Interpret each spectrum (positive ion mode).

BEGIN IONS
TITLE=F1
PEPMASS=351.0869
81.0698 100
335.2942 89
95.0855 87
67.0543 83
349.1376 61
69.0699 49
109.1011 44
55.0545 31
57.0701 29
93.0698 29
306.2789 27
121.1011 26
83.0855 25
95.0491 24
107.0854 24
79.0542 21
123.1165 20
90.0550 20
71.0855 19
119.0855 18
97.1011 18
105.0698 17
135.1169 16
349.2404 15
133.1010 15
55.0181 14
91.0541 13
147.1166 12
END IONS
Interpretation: Fragments with one fitting formula: 147.1166 C11H15+, 135.1169 C10H15+, 133.1010 C10H13+, 123.1165 C9H15+, 121.1011 C9H13+, 119.0855 C9H11+, 109.1011 C8H13+, 107.0854 C8H11+, 105.0698 C8H9+, 97.1011 C7H13+, 95.0855 C7H11+, 93.0698 C7H9+, 91.0541 C7H7+, 90.0550 C3H8NO2+, 83.0855 C6H11+, 81.0698 C6H9+, 79.0542 C6H7+, 71.0855 C5H11+, 69.0699 C5H9+, 67.0543 C5H7+, 57.0701 C4H9+, 55.0545 C4H7+, 55.0181 C3H3O+. Retention 7.7 min.

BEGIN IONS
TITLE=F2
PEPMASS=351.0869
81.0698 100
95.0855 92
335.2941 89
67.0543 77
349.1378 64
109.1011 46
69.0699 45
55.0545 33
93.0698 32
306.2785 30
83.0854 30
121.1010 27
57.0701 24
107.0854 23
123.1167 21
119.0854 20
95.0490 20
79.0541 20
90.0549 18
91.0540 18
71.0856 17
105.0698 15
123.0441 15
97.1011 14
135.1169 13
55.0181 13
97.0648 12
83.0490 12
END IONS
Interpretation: Fragments with one fitting formula: 135.1169 C10H15+, 123.1167 C9H15+, 123.0441 C7H7O2+, 121.1010 C9H13+, 119.0854 C9H11+, 109.1011 C8H13+, 107.0854 C8H11+, 105.0698 C8H9+, 97.1011 C7H13+, 95.0855 C7H11+, 93.0698 C7H9+, 91.0540 C7H7+, 90.0549 C3H8NO2+, 83.0854 C6H11+, 81.0698 C6H9+, 79.0541 C6H7+, 71.0856 C5H11+, 69.0699 C5H9+, 67.0543 C5H7+, 57.0701 C4H9+, 55.0545 C4H7+, 55.0181 C3H3O+. Retention 7.7 min.

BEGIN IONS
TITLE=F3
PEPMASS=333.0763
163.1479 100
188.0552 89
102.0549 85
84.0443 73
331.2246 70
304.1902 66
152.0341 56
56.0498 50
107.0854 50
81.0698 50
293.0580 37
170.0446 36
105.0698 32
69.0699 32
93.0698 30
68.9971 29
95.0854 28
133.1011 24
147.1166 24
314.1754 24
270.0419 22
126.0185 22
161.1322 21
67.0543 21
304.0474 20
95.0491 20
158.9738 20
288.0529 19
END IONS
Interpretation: Fragments with one fitting formula: 126.0185 C5H4NO3+, 107.0854 C8H11+, 105.0698 C8H9+, 102.0549 C4H8NO2+, 95.0854 C7H11+, 93.0698 C7H9+, 84.0443 C4H6NO+, 81.0698 C6H9+, 69.0699 C5H9+, 67.0543 C5H7+, 56.0498 C3H6N+. Retention 7.7 min.

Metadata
Mass spectrometer: Q Exactive
Run details: method: C18 reverse phase, positive ESI, Q Exactive; run type: pooled QC
Dataset: Chemical and Genetic Fungal Diversity
